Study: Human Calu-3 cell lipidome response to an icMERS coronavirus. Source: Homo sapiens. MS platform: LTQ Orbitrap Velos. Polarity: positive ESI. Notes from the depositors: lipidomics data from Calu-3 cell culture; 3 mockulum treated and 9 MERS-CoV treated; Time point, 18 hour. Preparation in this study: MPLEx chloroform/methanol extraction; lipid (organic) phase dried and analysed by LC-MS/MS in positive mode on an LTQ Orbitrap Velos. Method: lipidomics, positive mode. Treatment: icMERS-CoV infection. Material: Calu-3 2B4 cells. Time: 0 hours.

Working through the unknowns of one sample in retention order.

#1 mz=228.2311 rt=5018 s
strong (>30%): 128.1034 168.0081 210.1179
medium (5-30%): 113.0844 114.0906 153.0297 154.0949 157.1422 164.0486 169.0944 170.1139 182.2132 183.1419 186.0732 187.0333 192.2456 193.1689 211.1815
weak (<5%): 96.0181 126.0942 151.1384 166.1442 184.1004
Tentative composition C14H30NO+. This scan alone may not settle the call. Much of the strong signal is not assigned to this ion.

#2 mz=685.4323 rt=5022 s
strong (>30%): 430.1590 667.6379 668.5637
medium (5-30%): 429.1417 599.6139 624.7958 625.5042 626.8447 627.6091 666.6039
Ion formula C42H63NaO4P+; adduct and structure open. Another ion of the same compound would help confirm this.

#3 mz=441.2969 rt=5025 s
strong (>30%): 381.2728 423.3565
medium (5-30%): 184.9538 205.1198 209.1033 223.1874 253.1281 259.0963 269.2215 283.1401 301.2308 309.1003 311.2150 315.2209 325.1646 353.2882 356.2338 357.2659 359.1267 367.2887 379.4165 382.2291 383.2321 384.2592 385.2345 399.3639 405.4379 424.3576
Tentative composition C28H41O4+. This scan alone may not settle the call. Much of the strong signal is not assigned to this ion.

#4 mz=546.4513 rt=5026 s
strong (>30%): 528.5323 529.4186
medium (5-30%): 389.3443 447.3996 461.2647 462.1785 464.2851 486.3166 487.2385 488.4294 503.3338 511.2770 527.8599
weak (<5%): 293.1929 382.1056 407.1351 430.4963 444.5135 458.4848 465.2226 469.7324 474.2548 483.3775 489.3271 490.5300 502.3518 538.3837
Tentative composition C34H60NO4+. This scan alone may not settle the call.

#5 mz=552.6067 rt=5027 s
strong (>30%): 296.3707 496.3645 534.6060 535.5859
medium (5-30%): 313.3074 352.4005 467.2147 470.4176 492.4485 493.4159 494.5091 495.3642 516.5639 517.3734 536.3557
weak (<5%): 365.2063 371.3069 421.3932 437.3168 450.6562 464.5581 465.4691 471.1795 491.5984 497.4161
Tentative composition C37H78NO+.

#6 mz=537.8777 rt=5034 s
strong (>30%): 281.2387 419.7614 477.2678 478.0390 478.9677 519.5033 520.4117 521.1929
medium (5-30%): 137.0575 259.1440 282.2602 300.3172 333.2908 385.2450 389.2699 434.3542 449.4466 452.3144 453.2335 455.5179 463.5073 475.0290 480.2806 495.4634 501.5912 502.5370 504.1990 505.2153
Likely inorganic or metal-containing ion. This scan alone may not settle the call. Estimated probability 0.78.

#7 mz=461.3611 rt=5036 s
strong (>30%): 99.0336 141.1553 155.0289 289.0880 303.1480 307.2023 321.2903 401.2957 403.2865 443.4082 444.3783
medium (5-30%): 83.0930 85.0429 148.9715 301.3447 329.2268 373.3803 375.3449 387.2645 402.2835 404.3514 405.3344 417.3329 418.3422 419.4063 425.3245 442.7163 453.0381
Tentative composition C29H49O4+. This scan alone may not settle the call. Much of the strong signal is not assigned to this ion.

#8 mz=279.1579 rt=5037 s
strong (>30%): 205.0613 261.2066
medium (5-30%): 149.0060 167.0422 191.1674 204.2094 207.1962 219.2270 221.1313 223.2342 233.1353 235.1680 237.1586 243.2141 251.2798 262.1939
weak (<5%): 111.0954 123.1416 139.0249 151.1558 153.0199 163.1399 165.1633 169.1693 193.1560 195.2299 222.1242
Ion formula C16H23O4+; adduct and structure open. This scan alone may not settle the call. Much of the strong signal is not assigned to this ion.

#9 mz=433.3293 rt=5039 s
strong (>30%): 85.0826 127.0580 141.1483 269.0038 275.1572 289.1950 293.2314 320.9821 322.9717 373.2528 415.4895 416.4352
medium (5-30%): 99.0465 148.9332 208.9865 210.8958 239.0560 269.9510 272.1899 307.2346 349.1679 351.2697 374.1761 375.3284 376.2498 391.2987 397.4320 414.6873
Tentative composition C27H45O4+. Much of the strong signal is not assigned to this ion.

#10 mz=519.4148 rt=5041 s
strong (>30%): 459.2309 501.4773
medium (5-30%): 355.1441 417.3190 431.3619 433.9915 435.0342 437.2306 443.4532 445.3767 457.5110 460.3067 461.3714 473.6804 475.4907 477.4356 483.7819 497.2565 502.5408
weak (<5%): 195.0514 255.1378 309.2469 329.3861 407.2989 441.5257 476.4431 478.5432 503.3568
Tentative composition C31H55N2O4+. This scan alone may not settle the call.

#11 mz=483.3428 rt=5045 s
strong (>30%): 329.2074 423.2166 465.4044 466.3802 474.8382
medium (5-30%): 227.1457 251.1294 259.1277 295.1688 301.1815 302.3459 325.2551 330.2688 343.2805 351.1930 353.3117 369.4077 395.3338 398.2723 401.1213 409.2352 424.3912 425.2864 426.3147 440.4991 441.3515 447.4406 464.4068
Tentative composition C29H48NaO4+. Another ion of the same compound would help confirm this.

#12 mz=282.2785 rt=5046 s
strong (>30%): 282.2789 [precursor]
medium (5-30%): 97.1009 [C7H13+] 149.1326 [C11H17+] 247.2422 [C18H31+ (loss of H2O + NH3)] 265.2526 [C18H33O+ (loss of NH3)]
weak (<5%): 95.0852 [C7H11+] 100.0752 [C5H10NO+] 109.1010 [C8H13+] 111.0802 [C7H11O+] 111.1167 [C8H15+] 114.0913 [C6H12NO+] 121.1010 [C9H13+] 123.1169 [C9H15+] 125.0961 [C8H13O+] 125.1323 [C9H17+] 128.1069 [C7H14NO+] 135.1167 [C10H15+] 137.1327 [C10H17+] 142.1227 [C8H16NO+] 156.1382 [C9H18NO+] 163.1482 170.1539 [C10H20NO+] 177.1634 184.1696 [C11H22NO+ (loss of C7H14)] 191.1793 198.1852 [C12H24NO+ (loss of C6H12)] 212.2011 [C13H26NO+ (loss of C5H10)] 226.2164 [C14H28NO+ (loss of C4H8)]
Tentatively the lipid FA 18:1 amide (C18H35NO, [M+H]+). Estimated probability 0.54.

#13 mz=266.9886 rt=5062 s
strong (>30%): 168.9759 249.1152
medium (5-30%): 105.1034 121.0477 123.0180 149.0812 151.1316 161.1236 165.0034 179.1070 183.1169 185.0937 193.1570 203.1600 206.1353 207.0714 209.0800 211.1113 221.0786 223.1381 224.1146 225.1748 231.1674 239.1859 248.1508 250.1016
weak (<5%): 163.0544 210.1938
Likely inorganic or metal-containing ion. This scan alone may not settle the call. Estimated probability 0.78.

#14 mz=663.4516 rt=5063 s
strong (>30%): 495.2656 [C30H40O4P+] 551.3279 [C34H48O4P+]
medium (5-30%): 439.2031 [C26H32O4P+] 607.3906 [C38H56O4P+ (loss of C4H8)]
[M+H]+ of C42H63O4P; best candidate, uncertain: Tris(2,4-di-tert-butylphenyl)phosphate, CC(C)(C)c1ccc(OP(=O)(Oc2ccc(C(C)(C)C)cc2C(C)(C)C)Oc2ccc(C(C)(C)C)cc2C(C)(C)C)c(C(C)(C)C)c1. Class: Organic phosphoric acids and derivatives. Estimated probability 0.54.
Ranked candidates for C42H63O4P [M+H]+: 54% Tris(2,4-di-tert-butylphenyl)phosphate, CC(C)(C)c1ccc(OP(=O)(Oc2ccc(C(C)(C)C)cc2C(C)(C)C)Oc2ccc(C(C)(C)C)cc2C(C)(C)C)c(C(C)(C)C)c1; 4% tris(3,5-ditert-butylphenyl) phosphate, CC(C)(C)c1cc(OP(=O)(Oc2cc(C(C)(C)C)cc(C(C)(C)C)c2)Oc2cc(C(C)(C)C)cc(C(C)(C)C)c2)cc(C(C)(C)C)c1; 42% something else

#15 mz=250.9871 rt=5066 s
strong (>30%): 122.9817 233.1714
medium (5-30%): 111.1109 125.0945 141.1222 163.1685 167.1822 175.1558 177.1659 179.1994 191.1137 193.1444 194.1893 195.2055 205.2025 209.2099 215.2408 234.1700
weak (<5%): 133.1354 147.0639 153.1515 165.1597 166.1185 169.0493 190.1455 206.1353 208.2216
Likely inorganic or metal-containing ion. This scan alone may not settle the call. Estimated probability 0.78.

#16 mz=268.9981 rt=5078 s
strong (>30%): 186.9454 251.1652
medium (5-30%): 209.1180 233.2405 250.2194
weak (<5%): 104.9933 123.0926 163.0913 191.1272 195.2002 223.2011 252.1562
Reads as salt cluster ion (C6H9O6Na4+). This scan alone may not settle the call. Estimated probability 0.95.

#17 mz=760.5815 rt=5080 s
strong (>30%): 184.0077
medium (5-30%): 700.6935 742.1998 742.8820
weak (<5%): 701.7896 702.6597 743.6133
Tentative composition C42H83NO8P+. Class: Glycerophospholipids. This scan alone may not settle the call. Estimated probability 0.79.

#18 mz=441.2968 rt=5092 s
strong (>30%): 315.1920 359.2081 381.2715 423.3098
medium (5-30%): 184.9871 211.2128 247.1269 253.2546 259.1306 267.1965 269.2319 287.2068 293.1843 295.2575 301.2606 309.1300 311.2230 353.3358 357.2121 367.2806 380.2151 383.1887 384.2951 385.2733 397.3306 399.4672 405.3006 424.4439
Tentative composition C26H42NaO4+. Another ion of the same compound would help confirm this.

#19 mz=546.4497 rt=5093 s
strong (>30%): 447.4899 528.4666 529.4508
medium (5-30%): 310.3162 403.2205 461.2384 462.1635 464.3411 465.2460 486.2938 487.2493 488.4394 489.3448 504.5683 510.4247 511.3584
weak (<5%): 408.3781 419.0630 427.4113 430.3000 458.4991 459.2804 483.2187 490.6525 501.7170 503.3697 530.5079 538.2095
Tentative composition C34H60NO4+.
